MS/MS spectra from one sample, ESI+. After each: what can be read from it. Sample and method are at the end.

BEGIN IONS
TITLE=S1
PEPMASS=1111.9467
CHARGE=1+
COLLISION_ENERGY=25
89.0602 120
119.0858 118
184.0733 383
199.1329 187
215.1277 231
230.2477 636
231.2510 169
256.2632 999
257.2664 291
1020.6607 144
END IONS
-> Small ions: 89.0602 C4H9O2+. Formula: undetermined. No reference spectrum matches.

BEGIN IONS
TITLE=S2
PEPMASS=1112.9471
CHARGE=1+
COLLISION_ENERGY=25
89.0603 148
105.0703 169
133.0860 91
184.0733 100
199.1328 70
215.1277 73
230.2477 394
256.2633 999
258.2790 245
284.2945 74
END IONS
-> Small ions: 105.0703 C8H9+, 89.0603 C4H9O2+. Formula: undetermined. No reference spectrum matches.

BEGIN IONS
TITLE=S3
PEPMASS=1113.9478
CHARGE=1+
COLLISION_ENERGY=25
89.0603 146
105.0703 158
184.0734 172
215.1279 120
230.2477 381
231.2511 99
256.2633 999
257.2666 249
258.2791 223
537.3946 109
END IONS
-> Small ions: 105.0703 C8H9+, 89.0603 C4H9O2+. Formula: undetermined. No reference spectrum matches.

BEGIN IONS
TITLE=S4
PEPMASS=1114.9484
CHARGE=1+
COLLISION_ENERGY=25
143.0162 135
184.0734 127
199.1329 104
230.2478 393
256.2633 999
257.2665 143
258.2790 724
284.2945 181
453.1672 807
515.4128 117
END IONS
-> Formula: undetermined. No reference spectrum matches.

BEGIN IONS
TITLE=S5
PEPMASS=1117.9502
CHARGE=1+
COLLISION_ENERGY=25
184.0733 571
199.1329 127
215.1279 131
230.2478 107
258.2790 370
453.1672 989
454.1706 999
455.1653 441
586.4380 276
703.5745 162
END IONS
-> Formula: undetermined. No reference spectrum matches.

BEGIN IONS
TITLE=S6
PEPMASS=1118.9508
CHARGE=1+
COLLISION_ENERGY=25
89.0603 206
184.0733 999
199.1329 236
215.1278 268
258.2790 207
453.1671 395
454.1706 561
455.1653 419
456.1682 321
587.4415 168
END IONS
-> Small ions: 89.0603 C4H9O2+. Possible markers: 89.0603 (polyethylene glycol unit). Formula: undetermined. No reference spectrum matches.

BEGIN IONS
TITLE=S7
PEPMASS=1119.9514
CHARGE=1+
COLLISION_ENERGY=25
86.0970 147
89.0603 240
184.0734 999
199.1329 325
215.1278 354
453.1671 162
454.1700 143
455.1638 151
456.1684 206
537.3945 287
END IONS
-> Small ions: 89.0603 C4H9O2+, 86.0970 C5H12N+. Possible markers: 89.0603 (polyethylene glycol unit). Formula: undetermined. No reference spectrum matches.

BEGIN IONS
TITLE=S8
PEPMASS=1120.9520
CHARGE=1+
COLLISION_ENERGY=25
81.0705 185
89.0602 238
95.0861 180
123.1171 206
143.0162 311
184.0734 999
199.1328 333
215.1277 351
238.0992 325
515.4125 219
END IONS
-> Small ions: 95.0861 C7H11+, 89.0602 C4H9O2+, 81.0705 C6H9+. Possible markers: 89.0602 (polyethylene glycol unit). Formula: undetermined. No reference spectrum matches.

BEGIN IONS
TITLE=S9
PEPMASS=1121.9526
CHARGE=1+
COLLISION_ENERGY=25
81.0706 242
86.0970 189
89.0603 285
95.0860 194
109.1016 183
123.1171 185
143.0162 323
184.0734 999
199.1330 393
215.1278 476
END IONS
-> Small ions: 109.1016 C8H13+, 95.0860 C7H11+, 89.0603 C4H9O2+, 86.0970 C5H12N+, 81.0706 C6H9+. Possible markers: 89.0603 (polyethylene glycol unit). Formula: undetermined. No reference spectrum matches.

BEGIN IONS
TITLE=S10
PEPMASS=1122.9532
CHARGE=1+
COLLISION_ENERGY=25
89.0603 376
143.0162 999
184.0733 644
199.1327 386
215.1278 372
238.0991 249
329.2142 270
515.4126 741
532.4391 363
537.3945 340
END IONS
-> Small ions: 89.0603 C4H9O2+. Possible markers: 89.0603 (polyethylene glycol unit). Formula: undetermined. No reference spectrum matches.

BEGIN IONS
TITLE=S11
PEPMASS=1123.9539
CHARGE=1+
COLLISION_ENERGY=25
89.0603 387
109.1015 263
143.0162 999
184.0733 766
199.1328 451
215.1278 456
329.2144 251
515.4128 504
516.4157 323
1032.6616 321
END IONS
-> Small ions: 109.1015 C8H13+, 89.0603 C4H9O2+. Possible markers: 89.0603 (polyethylene glycol unit). Formula: undetermined. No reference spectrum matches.

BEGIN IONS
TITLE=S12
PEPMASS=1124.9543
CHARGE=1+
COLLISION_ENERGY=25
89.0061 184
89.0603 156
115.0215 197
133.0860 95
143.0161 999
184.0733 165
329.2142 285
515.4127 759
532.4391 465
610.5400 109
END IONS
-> Small ions: 89.0603 C4H9O2+. Possible markers: 89.0603 (polyethylene glycol unit). Formula: undetermined. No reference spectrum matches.

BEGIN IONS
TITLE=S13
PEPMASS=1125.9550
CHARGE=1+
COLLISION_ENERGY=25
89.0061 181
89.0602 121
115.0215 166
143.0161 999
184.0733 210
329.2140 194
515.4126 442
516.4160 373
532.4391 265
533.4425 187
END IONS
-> Small ions: 89.0602 C4H9O2+. Formula: undetermined. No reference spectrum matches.

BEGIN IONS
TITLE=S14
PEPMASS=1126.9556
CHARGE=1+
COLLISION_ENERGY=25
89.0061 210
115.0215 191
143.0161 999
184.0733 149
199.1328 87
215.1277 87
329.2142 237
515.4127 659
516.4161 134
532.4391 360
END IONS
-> Formula: undetermined. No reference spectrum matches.

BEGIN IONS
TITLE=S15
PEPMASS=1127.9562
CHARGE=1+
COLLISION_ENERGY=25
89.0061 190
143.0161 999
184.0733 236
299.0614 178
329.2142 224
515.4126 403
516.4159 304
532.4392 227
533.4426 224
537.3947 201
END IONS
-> Formula: undetermined. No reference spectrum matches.

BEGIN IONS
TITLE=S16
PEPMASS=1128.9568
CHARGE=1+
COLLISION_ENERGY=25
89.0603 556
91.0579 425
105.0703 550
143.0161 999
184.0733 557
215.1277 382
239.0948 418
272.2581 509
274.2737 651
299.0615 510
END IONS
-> Small ions: 105.0703 C8H9+, 89.0603 C4H9O2+. Possible markers: 89.0603 (polyethylene glycol unit). Formula: undetermined. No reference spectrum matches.

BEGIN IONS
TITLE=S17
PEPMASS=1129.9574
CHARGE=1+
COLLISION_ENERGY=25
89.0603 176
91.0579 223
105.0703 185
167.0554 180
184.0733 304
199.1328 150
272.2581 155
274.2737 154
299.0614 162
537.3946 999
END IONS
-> Small ions: 105.0703 C8H9+, 89.0603 C4H9O2+. Possible markers: 89.0603 (polyethylene glycol unit). Formula: undetermined. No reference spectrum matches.

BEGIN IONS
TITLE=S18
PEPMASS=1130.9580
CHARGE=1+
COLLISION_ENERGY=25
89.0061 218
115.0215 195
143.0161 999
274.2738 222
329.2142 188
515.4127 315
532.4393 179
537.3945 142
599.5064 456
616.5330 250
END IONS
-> Formula: undetermined. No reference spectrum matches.

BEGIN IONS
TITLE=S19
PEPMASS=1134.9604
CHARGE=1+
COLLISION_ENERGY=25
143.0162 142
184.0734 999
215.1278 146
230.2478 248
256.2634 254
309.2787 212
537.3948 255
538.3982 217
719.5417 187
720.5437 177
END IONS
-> Formula: undetermined. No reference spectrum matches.

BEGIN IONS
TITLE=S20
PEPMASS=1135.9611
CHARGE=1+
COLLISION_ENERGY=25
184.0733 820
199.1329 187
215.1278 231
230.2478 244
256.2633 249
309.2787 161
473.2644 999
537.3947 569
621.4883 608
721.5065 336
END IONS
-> Formula: undetermined. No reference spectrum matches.

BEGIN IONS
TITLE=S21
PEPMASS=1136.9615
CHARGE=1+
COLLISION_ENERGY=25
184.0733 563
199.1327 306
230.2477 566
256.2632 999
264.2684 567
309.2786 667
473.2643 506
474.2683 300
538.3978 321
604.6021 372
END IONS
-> Formula: undetermined. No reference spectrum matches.

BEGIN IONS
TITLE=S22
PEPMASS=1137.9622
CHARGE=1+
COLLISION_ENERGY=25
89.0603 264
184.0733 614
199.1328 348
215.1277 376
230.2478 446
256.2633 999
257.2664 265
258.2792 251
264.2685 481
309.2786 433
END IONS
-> Small ions: 89.0603 C4H9O2+. Possible markers: 89.0603 (polyethylene glycol unit). Formula: undetermined. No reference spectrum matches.

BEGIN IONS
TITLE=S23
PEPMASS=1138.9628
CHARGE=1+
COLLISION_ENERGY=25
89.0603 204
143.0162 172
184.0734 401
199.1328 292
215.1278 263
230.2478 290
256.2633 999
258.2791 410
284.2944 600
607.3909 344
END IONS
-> Small ions: 89.0603 C4H9O2+. Possible markers: 89.0603 (polyethylene glycol unit). Formula: undetermined. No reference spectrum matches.

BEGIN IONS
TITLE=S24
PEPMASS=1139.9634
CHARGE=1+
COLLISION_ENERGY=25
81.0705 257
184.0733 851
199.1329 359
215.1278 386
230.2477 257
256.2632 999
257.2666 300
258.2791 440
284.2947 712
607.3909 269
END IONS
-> Small ions: 81.0705 C6H9+. Formula: undetermined. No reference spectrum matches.

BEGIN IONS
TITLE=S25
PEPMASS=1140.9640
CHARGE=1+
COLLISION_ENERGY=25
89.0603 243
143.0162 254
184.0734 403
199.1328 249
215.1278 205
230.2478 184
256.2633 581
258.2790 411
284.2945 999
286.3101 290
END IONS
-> Small ions: 89.0603 C4H9O2+. Possible markers: 89.0603 (polyethylene glycol unit). Formula: undetermined. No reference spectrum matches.

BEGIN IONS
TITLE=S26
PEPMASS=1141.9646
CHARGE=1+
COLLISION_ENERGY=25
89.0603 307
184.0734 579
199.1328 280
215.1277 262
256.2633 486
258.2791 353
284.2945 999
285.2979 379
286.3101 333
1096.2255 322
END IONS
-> Small ions: 89.0603 C4H9O2+. Possible markers: 89.0603 (polyethylene glycol unit). Formula: undetermined. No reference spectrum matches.

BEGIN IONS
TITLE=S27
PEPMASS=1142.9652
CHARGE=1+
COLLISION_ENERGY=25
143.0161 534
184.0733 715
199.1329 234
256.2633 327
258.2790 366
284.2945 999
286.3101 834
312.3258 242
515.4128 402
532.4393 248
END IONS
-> Formula: undetermined. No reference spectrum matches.

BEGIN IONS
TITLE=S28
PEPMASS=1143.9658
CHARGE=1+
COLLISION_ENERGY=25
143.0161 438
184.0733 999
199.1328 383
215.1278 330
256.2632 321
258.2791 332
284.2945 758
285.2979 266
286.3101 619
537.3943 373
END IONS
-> Formula: undetermined. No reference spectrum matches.

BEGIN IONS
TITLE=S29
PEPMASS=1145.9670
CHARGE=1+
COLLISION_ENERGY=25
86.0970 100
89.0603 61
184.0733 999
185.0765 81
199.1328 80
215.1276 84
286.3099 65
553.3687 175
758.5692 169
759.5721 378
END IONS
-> Small ions: 89.0603 C4H9O2+, 86.0970 C5H12N+. Formula: undetermined. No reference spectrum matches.

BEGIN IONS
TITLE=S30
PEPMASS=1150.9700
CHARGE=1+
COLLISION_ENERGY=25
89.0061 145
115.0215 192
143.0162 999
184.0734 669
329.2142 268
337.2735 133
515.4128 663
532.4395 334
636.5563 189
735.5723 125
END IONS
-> Formula: undetermined. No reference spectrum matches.

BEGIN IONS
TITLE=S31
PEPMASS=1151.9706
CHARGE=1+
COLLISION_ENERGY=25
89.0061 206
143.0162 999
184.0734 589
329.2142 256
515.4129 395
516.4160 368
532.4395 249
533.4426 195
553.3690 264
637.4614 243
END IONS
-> Formula: undetermined. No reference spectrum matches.

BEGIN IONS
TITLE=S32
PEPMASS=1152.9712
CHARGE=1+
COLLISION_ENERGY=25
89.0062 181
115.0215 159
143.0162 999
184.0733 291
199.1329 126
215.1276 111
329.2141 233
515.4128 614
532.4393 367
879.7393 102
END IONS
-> Formula: undetermined. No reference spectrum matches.

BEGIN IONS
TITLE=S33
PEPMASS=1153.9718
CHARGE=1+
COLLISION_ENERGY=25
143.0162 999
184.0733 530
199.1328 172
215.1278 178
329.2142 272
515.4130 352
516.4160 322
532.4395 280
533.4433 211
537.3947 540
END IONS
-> Formula: undetermined. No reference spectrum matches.

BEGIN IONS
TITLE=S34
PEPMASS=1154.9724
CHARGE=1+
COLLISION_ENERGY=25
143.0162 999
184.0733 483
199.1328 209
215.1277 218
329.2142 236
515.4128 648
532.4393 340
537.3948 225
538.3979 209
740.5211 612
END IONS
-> Formula: undetermined. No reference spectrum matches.

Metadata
Sample origin: Mus musculus
Acquired on: Thermo Q Exactive Plus Orbitrap
Preparation in this study: Liver homogenized in water, extracted with CHCl3/MeOH with internal standards, phase separation with ammonium acetate; direct infusion ESI positive on Q Exactive Plus, LipidXplorer quantification.
Study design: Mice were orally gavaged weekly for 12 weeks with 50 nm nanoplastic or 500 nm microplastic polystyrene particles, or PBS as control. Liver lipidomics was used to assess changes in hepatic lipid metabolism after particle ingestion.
Time: 12 weeks
Dose: 100 mg/kg body weight weekly
Treatment: 50 nm polystyrene nanoplastic
Material: liver
Title: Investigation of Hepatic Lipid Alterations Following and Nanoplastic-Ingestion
